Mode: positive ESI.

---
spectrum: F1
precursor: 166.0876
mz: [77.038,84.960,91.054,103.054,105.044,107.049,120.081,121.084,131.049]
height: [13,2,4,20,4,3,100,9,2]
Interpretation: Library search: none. No confident formula. Small ions: 120.081 C8H10N+, 103.054 C8H7+, 77.038 C6H5+. Elutes at 3.3 min.

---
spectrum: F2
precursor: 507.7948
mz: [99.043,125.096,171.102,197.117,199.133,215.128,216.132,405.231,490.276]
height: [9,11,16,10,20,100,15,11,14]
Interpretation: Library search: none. No confident formula. Small ions: 171.102 C9H15O3+, 125.096 C8H13O+. Elutes at 13.3 min.

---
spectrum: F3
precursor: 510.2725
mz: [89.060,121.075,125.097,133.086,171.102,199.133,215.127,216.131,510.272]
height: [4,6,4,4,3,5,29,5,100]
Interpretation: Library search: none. No confident formula. Small ions: 133.086 C6H13O3+, 125.097 C8H13O+, 89.060 C4H9O2+. Elutes at 13.3 min.

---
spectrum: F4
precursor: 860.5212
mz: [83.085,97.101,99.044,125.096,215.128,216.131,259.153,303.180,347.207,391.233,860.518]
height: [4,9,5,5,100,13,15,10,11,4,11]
assignment: ["C6H11+","C7H13+","C5H7O2+","C8H13O+","C11H19O4+",null,"C13H23O5+","C15H27O6+","C17H31O7+","C19H35O8+","C40H78NO18+ precursor"]
Interpretation: Likely formula C40H74O18 ([M+NH4]+, ion C40H78NO18+). Confidence 0.80. Elutes at 13.2 min.
Chance of each structure for C40H74O18 [M+NH4]+: 0.16 O=C(O)CCCCCCCC(=O)OCCOCCOCCOCCOCCOCCOCCOCCOCCOCCOCCOC(=O)CCCCCCCC(=O)O (in silico); 0.84 something else

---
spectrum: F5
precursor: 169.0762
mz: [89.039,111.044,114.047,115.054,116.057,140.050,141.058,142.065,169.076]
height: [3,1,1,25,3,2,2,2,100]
assignment: ["C7H5+",null,null,"C9H7+",null,"C10H6N+",null,"C10H8N+","C11H9N2+ precursor"]
Interpretation: Tentatively Norharman, c1ccc2c(c1)[nH]c1cnccc12 (C11H8N2, [M+H]+). Class: Indoles and derivatives. Confidence 0.59. Elutes at 7.6 min.
Chance of each structure for C11H8N2 [M+H]+: 0.59 Norharman, c1ccc2c(c1)[nH]c1cnccc12; 0.05 5-Carboline, c1ccc2c(c1)[nH]c1ccncc12; 0.36 something else

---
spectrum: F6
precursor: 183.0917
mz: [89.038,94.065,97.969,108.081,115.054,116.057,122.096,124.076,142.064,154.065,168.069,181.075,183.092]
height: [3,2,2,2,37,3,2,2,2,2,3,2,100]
assignment: ["C7H5+","C6H8N+",null,null,"C9H7+",null,null,null,null,"C11H8N+",null,null,"C12H11N2+ precursor"]
Interpretation: [M+H]+ of C12H10N2, probably Harman, Cc1nccc2c1[nH]c1ccccc12. Class: Harmala alkaloids. Confidence 0.78. Elutes at 8.0 min.
Chance of each structure for C12H10N2 [M+H]+: 0.78 Harman, Cc1nccc2c1[nH]c1ccccc12; 0.22 something else

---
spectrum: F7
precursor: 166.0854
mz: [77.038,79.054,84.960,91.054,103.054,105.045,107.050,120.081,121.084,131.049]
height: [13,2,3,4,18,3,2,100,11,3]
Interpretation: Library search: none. No confident formula. Precursor loses CH2O2 to 120.081. Small ions: 120.081 C8H10N+, 103.054 C8H7+, 77.038 C6H5+. Elutes at 3.2 min.

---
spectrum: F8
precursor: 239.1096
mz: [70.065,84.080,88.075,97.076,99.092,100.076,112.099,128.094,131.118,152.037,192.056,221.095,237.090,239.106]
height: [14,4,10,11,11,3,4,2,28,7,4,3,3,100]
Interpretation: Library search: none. No confident formula. Small ions: 131.118 C6H15N2O+, 100.076 C5H10NO+, 99.092 C5H11N2+, 97.076 C5H9N2+, 88.075 C4H10NO+, 84.080 C5H10N+, 70.065 C4H8N+. Elutes at 1.2 min.

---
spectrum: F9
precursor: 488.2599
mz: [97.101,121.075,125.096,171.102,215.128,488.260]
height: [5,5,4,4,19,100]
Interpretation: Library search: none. Candidate ion formulas, none certain: C22H38N3O9+, score 0.08. Small ions: 171.102 C9H15O3+, 125.096 C8H13O+, 97.101 C7H13+. Elutes at 13.2 min.

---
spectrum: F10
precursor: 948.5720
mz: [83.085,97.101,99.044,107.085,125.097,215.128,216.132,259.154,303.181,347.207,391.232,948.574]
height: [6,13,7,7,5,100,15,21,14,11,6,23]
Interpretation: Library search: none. No confident formula. Small ions: 125.097 C8H13O+, 107.085 C8H11+, 99.044 C5H7O2+, 97.101 C7H13+, 83.085 C6H11+. Elutes at 13.2 min.

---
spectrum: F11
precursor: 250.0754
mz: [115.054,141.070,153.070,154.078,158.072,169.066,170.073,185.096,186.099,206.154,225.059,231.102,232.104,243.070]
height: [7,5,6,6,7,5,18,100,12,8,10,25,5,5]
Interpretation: Likely calcium adduct ion: CaC11H16NO3+. Confidence 0.57. Elutes at 12.3 min.

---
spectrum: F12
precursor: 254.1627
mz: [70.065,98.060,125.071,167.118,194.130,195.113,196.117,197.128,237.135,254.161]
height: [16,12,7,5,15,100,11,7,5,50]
assignment: ["C4H8N+","C5H8NO+","C6H9N2O+","C9H15N2O+","C10H16N3O+","C10H15N2O2+",null,"C10H17N2O2+","C11H17N4O2+","C11H20N5O2+ precursor"]
Interpretation: [M+H]+ of C11H19N5O2; a weak lead is Verpacamide A, NC(N)=NCCCC1NC(=O)C2CCCN2C1=O or something close to it. Class: Carboxylic acids and derivatives. Confidence 0.59. Elutes at 4.0 min.
Chance of each structure for C11H19N5O2 [M+H]+: 0.59 Verpacamide A, NC(N)=NCCCC1NC(=O)C2CCCN2C1=O; 0.41 something else

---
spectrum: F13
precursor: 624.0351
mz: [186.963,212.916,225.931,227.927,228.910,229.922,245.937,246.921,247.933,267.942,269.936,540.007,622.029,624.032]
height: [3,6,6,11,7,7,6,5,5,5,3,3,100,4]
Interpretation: Likely inorganic or metal-containing ion. Confidence 0.80. Elutes at 3.6 min.

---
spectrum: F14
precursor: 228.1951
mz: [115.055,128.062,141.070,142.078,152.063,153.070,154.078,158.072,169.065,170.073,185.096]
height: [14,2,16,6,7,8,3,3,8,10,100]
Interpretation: Tentative composition C13H26NO2+. Much of the strong signal is not assigned to this ion. Elutes at 12.4 min.

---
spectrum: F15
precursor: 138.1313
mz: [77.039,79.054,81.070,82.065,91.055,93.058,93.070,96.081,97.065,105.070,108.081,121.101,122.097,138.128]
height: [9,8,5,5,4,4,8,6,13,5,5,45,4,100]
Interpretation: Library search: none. No confident formula. Elutes at 5.4 min.

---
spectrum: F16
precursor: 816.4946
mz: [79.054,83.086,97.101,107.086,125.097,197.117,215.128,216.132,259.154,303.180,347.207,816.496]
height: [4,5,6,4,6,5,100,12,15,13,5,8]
assignment: ["C6H7+","C6H11+","C7H13+","C8H11+","C8H13O+","C11H17O3+","C11H19O4+",null,"C13H23O5+","C15H27O6+","C17H31O7+","C38H74NO17+ precursor"]
Interpretation: Tentative composition C38H74NO17+. Confidence 0.66. Elutes at 13.1 min.
Chance of each structure for C38H70O17 [M+NH4]+: 0.20 O=C(O)CCCCCCCC(=O)OCCOCCOCCOCCOCCOCCOCCOCCOCCOCCOC(=O)CCCCCCCC(=O)O (in silico); 0.80 something else

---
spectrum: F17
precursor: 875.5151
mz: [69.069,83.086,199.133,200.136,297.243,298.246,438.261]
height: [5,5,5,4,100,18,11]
assignment: ["C5H9+","C6H11+","C11H19O3+",null,"C18H33O3+",null,"C20H41NO7P+"]
Interpretation: Tentative composition C40H81N2O14P2+. Class: Glycerophospholipids. Confidence 0.85. Elutes at 14.6 min.

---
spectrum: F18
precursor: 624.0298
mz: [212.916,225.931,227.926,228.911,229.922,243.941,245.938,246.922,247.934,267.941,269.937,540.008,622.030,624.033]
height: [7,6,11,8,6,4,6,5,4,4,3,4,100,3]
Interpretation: Likely inorganic or metal-containing ion. Confidence 0.80. Elutes at 0.6 min.

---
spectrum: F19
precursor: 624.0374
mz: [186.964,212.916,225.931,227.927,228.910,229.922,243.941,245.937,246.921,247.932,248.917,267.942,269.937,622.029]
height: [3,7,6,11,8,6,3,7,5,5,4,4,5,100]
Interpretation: Likely inorganic or metal-containing ion. Confidence 0.80. Elutes at 4.0 min.

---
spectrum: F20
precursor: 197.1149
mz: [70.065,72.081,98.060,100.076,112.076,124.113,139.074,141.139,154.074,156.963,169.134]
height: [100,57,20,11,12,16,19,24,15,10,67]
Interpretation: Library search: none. No confident formula. Small ions: 124.113 C8H14N+, 72.081 C4H10N+. Elutes at 6.9 min.

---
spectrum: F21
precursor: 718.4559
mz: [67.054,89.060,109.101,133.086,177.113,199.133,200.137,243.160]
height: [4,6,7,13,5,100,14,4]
assignment: [null,"C4H9O2+","C8H13+","C6H13O3+",null,"C11H19O3+",null,"C13H23O4+"]
Interpretation: Likely formula C33H64O15 ([M+NH4]+, ion C33H68NO15+). Confidence 0.74. Elutes at 11.9 min.

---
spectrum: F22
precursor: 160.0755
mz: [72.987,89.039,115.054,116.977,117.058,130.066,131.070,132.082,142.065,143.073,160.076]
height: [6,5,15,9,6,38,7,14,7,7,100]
assignment: [null,"C7H5+","C9H7+",null,"C8H7N+•","C9H8N+",null,"C9H10N+","C10H8N+","C10H9N+•","C10H10NO+ precursor"]
Interpretation: Tentatively quinolin-4-ylmethanol, OCc1ccnc2ccccc12 (C10H9NO, [M+H]+). Confidence 0.60. Elutes at 4.2 min.
Chance of each structure for C10H9NO [M+H]+: 0.60 quinolin-4-ylmethanol, OCc1ccnc2ccccc12; 0.40 something else

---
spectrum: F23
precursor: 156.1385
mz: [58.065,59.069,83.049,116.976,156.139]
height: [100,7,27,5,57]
assignment: ["C3H8N+",null,"C5H7O+",null,"C9H18NO+ precursor"]
Interpretation: [M+H]+ of C9H17NO, probably Triacetonamine, CC1(C)CC(=O)CC(C)(C)N1. Confidence 0.87. Elutes at 2.1 min.
Chance of each structure for C9H17NO [M+H]+: 0.87 Triacetonamine, CC1(C)CC(=O)CC(C)(C)N1; 0.13 something else

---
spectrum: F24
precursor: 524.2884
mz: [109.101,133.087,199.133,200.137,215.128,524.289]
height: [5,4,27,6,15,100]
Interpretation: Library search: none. Candidate ion formulas, none certain: C31H39N3NaO3+, score 0.08. Small ions: 109.101 C8H13+. Elutes at 13.9 min.

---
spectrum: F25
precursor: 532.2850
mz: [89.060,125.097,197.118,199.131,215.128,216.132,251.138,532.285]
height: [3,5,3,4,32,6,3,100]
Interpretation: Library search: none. No confident formula. Small ions: 125.097 C8H13O+, 89.060 C4H9O2+. Elutes at 13.3 min.

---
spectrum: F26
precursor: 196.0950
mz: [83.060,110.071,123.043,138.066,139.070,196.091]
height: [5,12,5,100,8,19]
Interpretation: Ion formula C8H15NNaO3+; adduct and structure open. Another ion of the same compound would help confirm this. Elutes at 7.3 min.

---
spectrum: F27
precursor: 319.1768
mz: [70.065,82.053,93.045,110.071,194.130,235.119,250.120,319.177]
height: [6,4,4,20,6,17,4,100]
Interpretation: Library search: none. Candidate ion formulas, none certain: C16H23N4O3+, score 0.67. The first would be C16H22N4O3 as [M+H]+. Under C16H23N4O3+: fragment formulas: 235.119 C11H15N4O2+, 194.130 C10H16N3O+, 110.071 C5H8N3+, 93.045 C5H5N2+, 70.065 C4H8N+. Elutes at 5.6 min.

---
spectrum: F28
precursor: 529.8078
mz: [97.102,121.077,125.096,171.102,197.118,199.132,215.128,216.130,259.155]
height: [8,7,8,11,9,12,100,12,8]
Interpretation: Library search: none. No confident formula. Small ions: 171.102 C9H15O3+, 125.096 C8H13O+, 121.077 C7H9N2+, 97.102 C7H13+. Elutes at 13.3 min.

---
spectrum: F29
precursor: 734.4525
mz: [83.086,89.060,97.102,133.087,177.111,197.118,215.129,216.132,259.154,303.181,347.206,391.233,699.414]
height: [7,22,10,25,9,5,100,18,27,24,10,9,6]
assignment: ["C6H11+","C4H9O2+","C7H13+","C6H13O3+","C8H17O4+","C11H17O3+","C11H19O4+",null,"C13H23O5+","C15H27O6+","C17H31O7+","C19H35O8+",null]
Interpretation: Likely formula C33H64O16 ([M+NH4]+, ion C33H68NO16+). Confidence 0.85. Elutes at 11.3 min.

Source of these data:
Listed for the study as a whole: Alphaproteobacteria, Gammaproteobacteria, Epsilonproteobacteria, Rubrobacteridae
Instrument: maXis
Preparation in this study: Cultures (100 mL, mostly ASW/HD 1:10) grown 3-5 days; biomass extracted with acetone, reconstituted in acetonitrile; UPLC C18 column, positive ESI, Bruker maXis HD QToF, data-dependent MS/MS.
Study design: Sixty difficult-to-grow marine and terrestrial bacterial strains from four phyla were cultivated and their intracellular metabolomes profiled by LC-MS/MS. The aim was to compare metabolic potential across strains and phyla and pre-select promising producers of novel natural products. The design has one extract per strain and no treatment groups.
Method: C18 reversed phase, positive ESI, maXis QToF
Extract: acetone extract of biomass
Material: bacterial cells
Project: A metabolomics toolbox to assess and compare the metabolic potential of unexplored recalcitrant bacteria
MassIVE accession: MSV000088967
